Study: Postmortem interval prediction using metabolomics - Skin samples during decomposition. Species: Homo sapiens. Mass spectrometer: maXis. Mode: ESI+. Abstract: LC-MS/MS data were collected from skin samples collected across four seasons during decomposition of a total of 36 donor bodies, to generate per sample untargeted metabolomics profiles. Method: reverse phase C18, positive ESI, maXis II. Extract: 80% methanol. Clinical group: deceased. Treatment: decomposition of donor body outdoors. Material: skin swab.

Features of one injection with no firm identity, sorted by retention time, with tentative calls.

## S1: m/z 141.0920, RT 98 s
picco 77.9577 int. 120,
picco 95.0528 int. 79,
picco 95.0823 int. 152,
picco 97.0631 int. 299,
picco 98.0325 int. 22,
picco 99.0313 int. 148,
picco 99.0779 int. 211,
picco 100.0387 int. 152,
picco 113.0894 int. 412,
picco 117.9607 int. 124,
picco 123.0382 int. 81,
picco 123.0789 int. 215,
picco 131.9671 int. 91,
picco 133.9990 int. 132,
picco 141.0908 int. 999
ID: Composition C8H13O2+; not identified further. This scan alone may not settle the call.

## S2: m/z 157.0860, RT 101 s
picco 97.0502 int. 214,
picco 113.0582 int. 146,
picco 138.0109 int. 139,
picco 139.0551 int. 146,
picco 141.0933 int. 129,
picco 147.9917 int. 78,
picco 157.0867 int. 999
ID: Ion formula probably C8H13O3+. This scan alone may not settle the call.

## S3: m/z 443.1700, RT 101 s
picco 176.7816 int. 68,
picco 233.0087 int. 96,
picco 233.0777 int. 999 [C11H14NaO4+],
picco 234.0580 int. 127,
picco 234.0904 int. 98,
picco 245.0665 int. 59 [C10H13O7+],
picco 259.0463 int. 81 [C10H11O8+],
picco 267.0550 int. 98,
picco 268.0132 int. 113,
picco 282.0792 int. 41,
picco 296.2009 int. 64,
picco 318.0699 int. 66,
picco 367.1859 int. 54,
picco 399.0833 int. 93,
picco 441.0818 int. 64
ID: Ion formula probably C22H28NaO8+. This scan alone may not settle the call.

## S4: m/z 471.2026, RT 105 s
picco 105.9443 int. 78,
picco 157.0465 int. 110 [C5H10NaO4+],
picco 160.9959 int. 82,
picco 165.0263 int. 139,
picco 223.0940 int. 49 [C10H16NaO4+],
picco 233.0778 int. 239 [C11H14NaO4+],
picco 234.0793 int. 141,
picco 234.9915 int. 112,
picco 259.0600 int. 82,
picco 261.0636 int. 172 [C10H13O8+],
picco 261.1103 int. 999,
picco 262.1021 int. 61,
picco 264.9683 int. 65,
picco 265.1107 int. 129,
picco 293.0625 int. 67,
picco 315.2259 int. 82,
picco 325.1814 int. 80 [C21H25O3+],
picco 337.1018 int. 278 [C18H18NaO5+],
picco 338.1016 int. 84,
picco 338.2503 int. 45,
picco 341.2586 int. 55,
picco 469.3024 int. 88
ID: Ion formula probably C24H32NaO8+. This scan alone may not settle the call.

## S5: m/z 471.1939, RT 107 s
picco 125.0892 int. 73,
picco 183.1043 int. 182,
picco 197.0855 int. 160,
picco 206.0955 int. 179,
picco 217.0769 int. 66,
picco 233.0147 int. 113,
picco 233.0500 int. 230,
picco 233.0815 int. 697 [C13H13O4+],
picco 244.9979 int. 241,
picco 261.0506 int. 84,
picco 261.1103 int. 999,
picco 262.0788 int. 321,
picco 262.1182 int. 485,
picco 262.1570 int. 124,
picco 267.1217 int. 95,
picco 267.1663 int. 109,
picco 284.1300 int. 135,
picco 334.8781 int. 66,
picco 337.0730 int. 87,
picco 337.1067 int. 631 [C18H18NaO5+],
picco 338.6528 int. 40,
picco 349.0451 int. 120,
picco 353.0729 int. 150,
picco 427.0798 int. 120,
picco 455.2676 int. 215,
picco 465.0433 int. 80,
picco 468.1980 int. 117,
picco 469.0965 int. 124
ID: Likely formula C24H32O8 ([M+Na]+, ion C24H32NaO8+). This scan alone may not settle the call.

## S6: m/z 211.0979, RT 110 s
picco 99.0782 int. 49,
picco 105.0320 int. 484 [C7H5O+ benzoyl],
picco 106.0366 int. 21,
picco 125.9762 int. 47,
picco 131.0910 int. 43,
picco 133.0175 int. 60,
picco 145.0131 int. 45,
picco 149.0592 int. 999 [C9H9O2+ (*CCOC(=O)c1ccccc1)],
picco 150.0066 int. 51,
picco 150.0623 int. 108,
picco 162.0106 int. 56,
picco 175.0411 int. 28,
picco 177.1277 int. 46,
picco 180.0397 int. 47,
picco 183.0311 int. 20,
picco 197.0128 int. 69,
picco 203.0520 int. 58,
picco 207.0236 int. 41,
picco 211.0997 int. 249
ID: [M+H]+ of C11H14O4, probably 2-(2-Hydroxyethoxy)ethyl benzoate, O=C(OCCOCCO)c1ccccc1. This scan alone may not settle the call.
Chance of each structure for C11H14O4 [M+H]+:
0.74 2-(2-Hydroxyethoxy)ethyl benzoate, O=C(OCCOCCO)c1ccccc1
0.26 not listed

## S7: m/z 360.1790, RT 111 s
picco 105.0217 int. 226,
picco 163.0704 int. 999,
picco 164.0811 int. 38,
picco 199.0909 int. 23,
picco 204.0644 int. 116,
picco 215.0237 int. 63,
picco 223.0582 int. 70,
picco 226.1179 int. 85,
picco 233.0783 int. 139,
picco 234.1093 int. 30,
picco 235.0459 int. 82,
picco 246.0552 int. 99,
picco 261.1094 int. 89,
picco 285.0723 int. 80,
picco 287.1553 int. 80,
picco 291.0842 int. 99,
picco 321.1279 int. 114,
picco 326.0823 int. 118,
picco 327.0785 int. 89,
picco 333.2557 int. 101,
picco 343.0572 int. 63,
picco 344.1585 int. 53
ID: Composition C20H26NO5+; not identified further. This scan alone may not settle the call. Some main peaks are unassigned, so the spectrum may be mixed.

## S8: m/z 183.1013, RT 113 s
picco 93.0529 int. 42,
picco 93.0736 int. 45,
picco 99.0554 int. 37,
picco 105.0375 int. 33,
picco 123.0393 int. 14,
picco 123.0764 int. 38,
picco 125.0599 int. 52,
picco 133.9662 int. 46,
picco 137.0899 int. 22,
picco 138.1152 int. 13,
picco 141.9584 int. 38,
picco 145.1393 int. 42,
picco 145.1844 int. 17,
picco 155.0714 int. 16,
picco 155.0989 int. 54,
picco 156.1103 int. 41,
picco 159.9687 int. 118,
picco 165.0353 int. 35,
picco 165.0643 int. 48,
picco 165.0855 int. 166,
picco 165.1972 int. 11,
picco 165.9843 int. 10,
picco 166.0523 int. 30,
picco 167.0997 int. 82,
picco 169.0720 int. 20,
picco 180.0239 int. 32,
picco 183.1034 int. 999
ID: Composition C10H15O3+; not identified further. This scan alone may not settle the call.

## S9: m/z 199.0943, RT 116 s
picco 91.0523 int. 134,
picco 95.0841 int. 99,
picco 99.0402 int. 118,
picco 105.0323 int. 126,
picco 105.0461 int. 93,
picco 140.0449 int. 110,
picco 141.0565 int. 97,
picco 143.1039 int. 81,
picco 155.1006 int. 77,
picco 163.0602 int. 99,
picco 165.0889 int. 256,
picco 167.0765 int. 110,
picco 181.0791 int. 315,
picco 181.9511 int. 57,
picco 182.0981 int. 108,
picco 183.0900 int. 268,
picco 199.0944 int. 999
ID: Ion formula probably C10H15O4+. This scan alone may not settle the call. Some main peaks are unassigned, so the spectrum may be mixed.

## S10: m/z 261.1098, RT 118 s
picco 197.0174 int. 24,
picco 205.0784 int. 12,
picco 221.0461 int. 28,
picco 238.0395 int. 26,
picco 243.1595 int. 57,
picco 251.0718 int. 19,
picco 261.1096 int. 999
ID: Ion formula probably C13H18NaO4+. Another ion of the same compound would help confirm this.

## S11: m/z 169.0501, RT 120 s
picco 85.9656 int. 11,
picco 109.0275 int. 83 [C6H5O2+],
picco 111.0461 int. 30,
picco 112.0009 int. 18,
picco 112.0506 int. 19,
picco 121.1176 int. 11,
picco 126.0350 int. 22,
picco 127.0205 int. 14,
picco 141.0200 int. 17 [C6H5O4+],
picco 141.0382 int. 25,
picco 141.0562 int. 118 [C7H9O3+],
picco 141.1141 int. 7,
picco 151.0788 int. 38,
picco 154.0289 int. 26,
picco 169.0494 int. 999 [precursor]
ID: Ion formula probably C8H9O4+.
Chance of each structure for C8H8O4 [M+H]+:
0.08 3-hydroxy-4-methoxy-6-oxocyclohexa-2,4-diene-1-carbaldehyde, COC1=CC(=O)C(C=O)C=C1O
0.06 2-(3-methoxy-4-oxopyran-2-yl)acetaldehyde, COc1c(CC=O)occc1=O
0.86 not listed

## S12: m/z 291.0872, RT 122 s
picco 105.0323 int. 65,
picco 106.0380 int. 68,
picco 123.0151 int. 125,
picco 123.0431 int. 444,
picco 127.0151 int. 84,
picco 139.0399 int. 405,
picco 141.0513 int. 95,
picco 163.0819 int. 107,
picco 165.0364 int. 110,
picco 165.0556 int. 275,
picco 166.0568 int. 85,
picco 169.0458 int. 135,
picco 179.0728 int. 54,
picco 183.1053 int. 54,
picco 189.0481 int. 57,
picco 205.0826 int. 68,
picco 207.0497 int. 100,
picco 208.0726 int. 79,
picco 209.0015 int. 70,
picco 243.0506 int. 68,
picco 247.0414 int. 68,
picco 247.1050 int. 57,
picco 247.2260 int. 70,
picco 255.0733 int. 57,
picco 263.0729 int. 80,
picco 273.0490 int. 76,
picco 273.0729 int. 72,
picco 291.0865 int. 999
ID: Likely formula C15H14O6 ([M+H]+, ion C15H15O6+).

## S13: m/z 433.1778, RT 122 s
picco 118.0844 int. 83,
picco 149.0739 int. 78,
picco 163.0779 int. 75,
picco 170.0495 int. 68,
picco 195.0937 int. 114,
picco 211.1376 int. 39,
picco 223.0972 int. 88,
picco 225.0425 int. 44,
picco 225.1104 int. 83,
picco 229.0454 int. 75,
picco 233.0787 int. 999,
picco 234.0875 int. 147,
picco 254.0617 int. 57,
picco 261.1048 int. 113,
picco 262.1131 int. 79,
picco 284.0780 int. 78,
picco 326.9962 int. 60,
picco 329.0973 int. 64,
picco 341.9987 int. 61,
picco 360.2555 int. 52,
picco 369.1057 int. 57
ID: Ranked ion formulas (unconfirmed): C22H29N2O5S+ 0.12.

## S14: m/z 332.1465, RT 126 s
picco 105.0428 int. 124,
picco 137.0448 int. 31,
picco 137.0593 int. 49 [C8H9O2+],
picco 143.0748 int. 67,
picco 149.0589 int. 999 [C9H9O2+],
picco 150.0686 int. 122,
picco 151.0712 int. 92,
picco 165.0478 int. 35,
picco 167.0629 int. 134,
picco 168.0820 int. 90 [C12H10N+],
picco 171.0650 int. 54 [C8H11O4+],
picco 182.1665 int. 54,
picco 185.0669 int. 44,
picco 210.9992 int. 70,
picco 217.0358 int. 42,
picco 227.2026 int. 39,
picco 255.1745 int. 50,
picco 267.0541 int. 39,
picco 283.1083 int. 51,
picco 288.1047 int. 144,
picco 314.6584 int. 62,
picco 315.0762 int. 41,
picco 330.2148 int. 62
ID: Ion formula probably C18H22NO5+. This scan alone may not settle the call.

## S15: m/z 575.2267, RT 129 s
picco 149.0646 int. 58,
picco 172.0546 int. 49,
picco 191.0405 int. 63,
picco 227.0669 int. 44 [C12H12NaO3+],
picco 227.1305 int. 44 [C12H19O4+],
picco 233.0706 int. 137,
picco 249.1096 int. 48,
picco 249.1340 int. 38,
picco 250.0435 int. 52,
picco 251.0718 int. 59,
picco 259.0688 int. 56,
picco 261.1101 int. 575,
picco 262.1120 int. 178,
picco 263.0973 int. 55,
picco 306.2924 int. 57,
picco 316.0031 int. 57,
picco 337.1048 int. 947,
picco 338.1076 int. 226,
picco 363.1776 int. 69,
picco 365.1350 int. 999,
picco 365.2567 int. 40,
picco 366.0699 int. 44,
picco 366.1335 int. 302,
picco 367.1049 int. 43 [C17H19O9+],
picco 367.1338 int. 68,
picco 369.1198 int. 45,
picco 395.0708 int. 47 [C19H16NaO8+],
picco 455.0797 int. 39
ID: Likely formula C31H36O9 ([M+Na]+, ion C31H36NaO9+).

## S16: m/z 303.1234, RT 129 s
picco 137.0614 int. 999 [C8H9O2+],
picco 138.0492 int. 68,
picco 145.0892 int. 65,
picco 149.0607 int. 67 [C9H9O2+],
picco 163.0798 int. 73,
picco 169.0811 int. 95,
picco 192.0916 int. 76,
picco 198.0607 int. 51,
picco 204.1505 int. 68,
picco 213.0879 int. 64,
picco 233.0907 int. 48,
picco 243.0605 int. 164,
picco 253.0915 int. 40,
picco 271.0582 int. 64,
picco 284.1384 int. 47,
picco 285.1102 int. 121 [C17H17O4+],
picco 286.0322 int. 37,
picco 293.0851 int. 117
ID: Likely formula C17H18O5 ([M+H]+, ion C17H19O5+). This scan alone may not settle the call.

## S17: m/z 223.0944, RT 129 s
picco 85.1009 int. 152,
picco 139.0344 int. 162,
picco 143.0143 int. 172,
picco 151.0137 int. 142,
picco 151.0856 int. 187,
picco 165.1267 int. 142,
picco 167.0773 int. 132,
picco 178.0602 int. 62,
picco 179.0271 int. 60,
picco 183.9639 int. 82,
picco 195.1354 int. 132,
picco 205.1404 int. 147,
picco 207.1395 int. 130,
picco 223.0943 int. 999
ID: Ion formula probably C12H15O4+. This scan alone may not settle the call.

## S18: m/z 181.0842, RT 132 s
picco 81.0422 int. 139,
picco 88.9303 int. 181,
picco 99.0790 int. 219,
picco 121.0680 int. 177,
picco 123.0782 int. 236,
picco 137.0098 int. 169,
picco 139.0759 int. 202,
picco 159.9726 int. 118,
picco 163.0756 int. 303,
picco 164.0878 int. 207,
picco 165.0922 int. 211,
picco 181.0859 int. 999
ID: Composition C10H13O3+; not identified further. This scan alone may not settle the call.

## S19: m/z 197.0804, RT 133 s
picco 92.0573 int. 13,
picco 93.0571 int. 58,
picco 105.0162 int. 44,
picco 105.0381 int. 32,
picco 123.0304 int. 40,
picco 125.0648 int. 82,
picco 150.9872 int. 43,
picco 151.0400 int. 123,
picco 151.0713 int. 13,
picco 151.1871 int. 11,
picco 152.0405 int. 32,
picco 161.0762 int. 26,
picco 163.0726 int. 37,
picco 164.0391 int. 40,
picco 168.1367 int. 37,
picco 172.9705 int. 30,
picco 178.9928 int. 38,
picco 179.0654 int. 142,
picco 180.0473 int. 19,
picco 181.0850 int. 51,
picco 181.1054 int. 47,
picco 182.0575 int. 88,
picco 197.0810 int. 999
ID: Ion formula probably C10H13O4+.
